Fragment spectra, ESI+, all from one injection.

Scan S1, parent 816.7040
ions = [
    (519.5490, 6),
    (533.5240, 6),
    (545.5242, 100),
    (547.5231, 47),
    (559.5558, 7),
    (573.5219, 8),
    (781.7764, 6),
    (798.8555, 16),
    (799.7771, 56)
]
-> Ion formula probably C51H94NO6+. This scan alone may not settle the call. Much of the strong signal is not assigned to this ion. RT 1583 s.

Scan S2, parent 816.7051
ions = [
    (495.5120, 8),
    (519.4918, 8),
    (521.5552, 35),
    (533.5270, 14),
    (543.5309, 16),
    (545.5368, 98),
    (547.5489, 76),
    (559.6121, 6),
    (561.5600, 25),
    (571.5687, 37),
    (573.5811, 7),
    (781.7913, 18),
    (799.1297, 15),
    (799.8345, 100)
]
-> Ion formula probably C51H94NO6+. RT 1592 s.

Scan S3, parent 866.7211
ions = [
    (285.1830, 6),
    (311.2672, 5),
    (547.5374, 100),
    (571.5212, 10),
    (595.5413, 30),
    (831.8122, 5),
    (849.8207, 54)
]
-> Ion formula probably C55H96NO6+. RT 1584 s.

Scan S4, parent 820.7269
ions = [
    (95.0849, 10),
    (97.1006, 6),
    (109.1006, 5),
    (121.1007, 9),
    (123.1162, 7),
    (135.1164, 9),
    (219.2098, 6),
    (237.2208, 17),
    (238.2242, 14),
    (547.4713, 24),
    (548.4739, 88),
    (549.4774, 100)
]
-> Small ions: 135.1164 C10H15+, 123.1162 C9H15+, 121.1007 C9H13+, 97.1006 C7H13+, 95.0849 C7H11+. RT 1616 s.

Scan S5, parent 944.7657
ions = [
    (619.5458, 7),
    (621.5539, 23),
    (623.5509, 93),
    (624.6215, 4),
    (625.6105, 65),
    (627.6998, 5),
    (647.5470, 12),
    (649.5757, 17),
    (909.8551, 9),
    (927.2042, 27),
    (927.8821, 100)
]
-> Ion formula probably C61H102NO6+. (p = 0.59). RT 1598 s.
Peaks: 619.5458: C43H71O2+ | 623.5509: C46H71+ | 625.6105: C40H81O4+ | 647.5470: C40H73NO5+• | 649.5757: C41H77O5+

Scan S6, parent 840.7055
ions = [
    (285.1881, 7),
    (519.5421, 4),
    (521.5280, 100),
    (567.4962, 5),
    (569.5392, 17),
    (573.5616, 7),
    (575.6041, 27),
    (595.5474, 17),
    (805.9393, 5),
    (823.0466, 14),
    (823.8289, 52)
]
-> Ion formula probably C53H94NO6+. RT 1584 s.

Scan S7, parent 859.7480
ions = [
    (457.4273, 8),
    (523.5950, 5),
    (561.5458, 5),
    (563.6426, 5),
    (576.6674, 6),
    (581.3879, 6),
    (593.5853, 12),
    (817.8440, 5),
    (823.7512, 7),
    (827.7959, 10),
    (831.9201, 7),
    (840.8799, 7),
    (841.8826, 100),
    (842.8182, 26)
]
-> Ion formula probably C53H99N2O6+. This ion alone may not settle the call. RT 1609 s.

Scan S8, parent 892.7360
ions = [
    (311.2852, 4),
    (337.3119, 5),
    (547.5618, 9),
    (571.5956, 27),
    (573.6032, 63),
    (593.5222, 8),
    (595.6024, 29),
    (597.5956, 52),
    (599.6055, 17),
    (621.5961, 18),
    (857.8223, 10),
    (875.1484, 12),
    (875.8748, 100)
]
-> Ion formula probably C57H98NO6+. RT 1590 s.

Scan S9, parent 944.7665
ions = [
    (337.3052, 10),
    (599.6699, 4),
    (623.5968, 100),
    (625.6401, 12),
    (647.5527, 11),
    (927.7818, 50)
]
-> Ion formula probably C61H102NO6+. (p = 0.74). RT 1607 s.
Peaks: 623.5968: C40H79O4+

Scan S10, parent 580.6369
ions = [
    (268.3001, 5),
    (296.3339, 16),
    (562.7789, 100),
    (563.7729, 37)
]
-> Reads as inorganic or metal-containing ion. This scan alone may not settle the call. (p = 0.78). RT 1591 s.

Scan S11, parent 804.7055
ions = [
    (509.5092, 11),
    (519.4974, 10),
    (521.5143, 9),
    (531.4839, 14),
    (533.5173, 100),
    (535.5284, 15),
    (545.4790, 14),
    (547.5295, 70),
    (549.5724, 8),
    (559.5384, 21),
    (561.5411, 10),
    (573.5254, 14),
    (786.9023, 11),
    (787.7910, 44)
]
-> Ion formula probably C50H94NO6+. (p = 0.77). RT 1601 s.
Peaks: 545.4790: C35H63NO3+•

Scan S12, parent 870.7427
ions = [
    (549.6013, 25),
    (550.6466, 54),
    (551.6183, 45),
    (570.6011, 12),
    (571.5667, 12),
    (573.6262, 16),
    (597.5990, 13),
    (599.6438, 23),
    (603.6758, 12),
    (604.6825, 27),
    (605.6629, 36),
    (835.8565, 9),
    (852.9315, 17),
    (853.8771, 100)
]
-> Ion formula probably C55H98NO6+. The selected precursor is its M+2 isotope peak. RT 1617 s.

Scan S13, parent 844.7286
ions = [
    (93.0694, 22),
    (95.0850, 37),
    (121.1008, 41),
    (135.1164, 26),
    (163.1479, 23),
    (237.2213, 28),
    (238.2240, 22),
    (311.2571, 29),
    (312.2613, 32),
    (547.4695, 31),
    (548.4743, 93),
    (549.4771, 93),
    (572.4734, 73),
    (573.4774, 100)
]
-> Ion formula probably C53H96NO6+. The selected precursor is its M+2 isotope peak. RT 1594 s.

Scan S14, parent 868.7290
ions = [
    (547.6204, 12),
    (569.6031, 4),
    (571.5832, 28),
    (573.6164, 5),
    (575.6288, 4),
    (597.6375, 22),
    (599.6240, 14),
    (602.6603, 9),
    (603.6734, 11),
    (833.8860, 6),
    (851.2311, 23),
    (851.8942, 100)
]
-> Ion formula probably C55H96NO6+. The selected precursor is its M+2 isotope peak. RT 1592 s.

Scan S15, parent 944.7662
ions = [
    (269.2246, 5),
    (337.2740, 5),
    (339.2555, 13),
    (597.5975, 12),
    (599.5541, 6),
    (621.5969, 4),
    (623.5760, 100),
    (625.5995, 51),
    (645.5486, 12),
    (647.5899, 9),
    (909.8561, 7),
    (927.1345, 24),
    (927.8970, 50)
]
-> Ion formula probably C61H102NO6+. Likely class: Glycerolipids. (p = 0.90). RT 1617 s.
Peaks: 269.2246: C20H29+ | 337.2740: C21H37O3+ | 339.2555: C23H33NO+• | 597.5975: C42H77O+ | 599.5541: C44H71+ | 621.5969: C44H77O+ | 623.5760: C43H75O2+ | 645.5486: C44H71NO2+•

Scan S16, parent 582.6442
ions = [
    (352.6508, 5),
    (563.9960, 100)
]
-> Reads as inorganic or metal-containing ion. This scan alone may not settle the call. (p = 0.78). RT 1584 s.

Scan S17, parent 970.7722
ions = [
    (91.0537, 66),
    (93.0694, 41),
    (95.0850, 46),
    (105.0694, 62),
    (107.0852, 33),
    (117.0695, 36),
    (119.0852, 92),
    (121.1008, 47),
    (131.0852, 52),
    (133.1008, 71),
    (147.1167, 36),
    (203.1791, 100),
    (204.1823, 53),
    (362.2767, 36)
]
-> Ion formula probably C63H102NO6+. RT 1598 s.

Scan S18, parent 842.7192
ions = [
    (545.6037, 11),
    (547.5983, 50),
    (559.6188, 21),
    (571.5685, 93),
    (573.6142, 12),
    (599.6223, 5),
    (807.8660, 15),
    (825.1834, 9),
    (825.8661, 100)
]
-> Ion formula probably C53H96NO6+. RT 1590 s.

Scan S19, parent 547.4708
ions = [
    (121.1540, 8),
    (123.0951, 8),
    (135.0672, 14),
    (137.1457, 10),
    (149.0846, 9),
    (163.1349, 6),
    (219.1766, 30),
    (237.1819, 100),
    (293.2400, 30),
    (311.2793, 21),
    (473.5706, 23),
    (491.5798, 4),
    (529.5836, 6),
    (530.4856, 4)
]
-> The ion is C35H63O4+. This scan alone may not settle the call. Much of the strong signal is not assigned to this ion. RT 1609 s.

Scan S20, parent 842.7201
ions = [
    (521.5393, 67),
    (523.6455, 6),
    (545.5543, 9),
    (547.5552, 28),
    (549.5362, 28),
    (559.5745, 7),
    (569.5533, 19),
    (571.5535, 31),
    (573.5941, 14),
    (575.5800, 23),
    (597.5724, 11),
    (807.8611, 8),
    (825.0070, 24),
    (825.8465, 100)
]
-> Ion formula probably C53H96NO6+. RT 1609 s.

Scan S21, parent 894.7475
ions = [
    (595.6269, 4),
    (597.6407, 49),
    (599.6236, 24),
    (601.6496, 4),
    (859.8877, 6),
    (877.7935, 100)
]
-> Ion formula probably C57H98NO6+. The selected precursor is its M+2 isotope peak. RT 1597 s.

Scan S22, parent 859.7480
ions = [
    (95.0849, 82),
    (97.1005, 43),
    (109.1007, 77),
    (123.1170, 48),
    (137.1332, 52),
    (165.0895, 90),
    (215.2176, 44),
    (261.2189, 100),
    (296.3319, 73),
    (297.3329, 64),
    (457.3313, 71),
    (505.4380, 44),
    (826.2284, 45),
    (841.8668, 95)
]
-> Ion formula probably C53H99N2O6+. This ion alone may not settle the call. RT 1609 s.

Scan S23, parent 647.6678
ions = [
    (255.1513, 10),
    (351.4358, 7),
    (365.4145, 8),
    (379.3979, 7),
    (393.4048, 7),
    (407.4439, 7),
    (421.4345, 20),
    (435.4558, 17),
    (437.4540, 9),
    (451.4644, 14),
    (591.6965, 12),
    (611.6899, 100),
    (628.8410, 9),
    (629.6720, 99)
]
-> Ion formula probably C44H87O2+. This scan alone may not settle the call. Much of the strong signal is not assigned to this ion. RT 1613 s.

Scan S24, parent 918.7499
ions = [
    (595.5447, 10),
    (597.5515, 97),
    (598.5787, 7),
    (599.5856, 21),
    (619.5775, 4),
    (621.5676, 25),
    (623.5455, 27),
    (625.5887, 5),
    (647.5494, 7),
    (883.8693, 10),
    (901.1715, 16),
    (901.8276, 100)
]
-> Ion formula probably C59H100NO6+. RT 1588 s.

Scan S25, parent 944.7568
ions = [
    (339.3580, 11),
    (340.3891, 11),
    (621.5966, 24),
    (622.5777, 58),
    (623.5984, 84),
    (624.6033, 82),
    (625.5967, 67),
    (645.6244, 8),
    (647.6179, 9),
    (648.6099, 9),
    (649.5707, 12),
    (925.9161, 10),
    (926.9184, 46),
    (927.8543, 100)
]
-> Ion formula probably C61H100NO6+. The selected precursor is its M+2 isotope peak. (p = 0.68). RT 1586 s.

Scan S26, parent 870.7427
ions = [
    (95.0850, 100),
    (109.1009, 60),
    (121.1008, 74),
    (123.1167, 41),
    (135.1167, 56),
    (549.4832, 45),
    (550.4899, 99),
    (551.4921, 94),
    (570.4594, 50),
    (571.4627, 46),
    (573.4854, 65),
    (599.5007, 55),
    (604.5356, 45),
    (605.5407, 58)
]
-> Ion formula probably C55H98NO6+. RT 1617 s.

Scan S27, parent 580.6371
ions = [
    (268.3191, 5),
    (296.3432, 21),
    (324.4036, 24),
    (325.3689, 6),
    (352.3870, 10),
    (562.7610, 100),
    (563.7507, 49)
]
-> Reads as inorganic or metal-containing ion. This scan alone may not settle the call. (p = 0.78). RT 1601 s.

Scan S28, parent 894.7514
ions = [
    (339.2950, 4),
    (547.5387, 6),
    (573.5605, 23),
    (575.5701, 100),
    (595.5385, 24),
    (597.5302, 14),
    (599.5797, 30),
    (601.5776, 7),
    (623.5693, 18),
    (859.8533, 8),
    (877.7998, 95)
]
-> Ion formula probably C57H100NO6+. Much of the strong signal is not assigned to this ion. RT 1616 s.

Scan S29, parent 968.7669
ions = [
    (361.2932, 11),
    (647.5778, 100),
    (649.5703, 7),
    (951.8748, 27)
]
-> The ion is C63H102NO6+. RT 1596 s.

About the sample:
Source given for the study: soil microbial community
MS platform: LTQ Orbitrap Velos Pro
Run details: material: arid grassland soil; method: LC-MS/MS positive mode, reversed-phase lipidomics; time: 10 min after wet-up; treatment: rewetting with water to 19% gravimetric water
Project: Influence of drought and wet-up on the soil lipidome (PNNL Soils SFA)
Keywords: soil lipidomics, drought, wet-up
MassIVE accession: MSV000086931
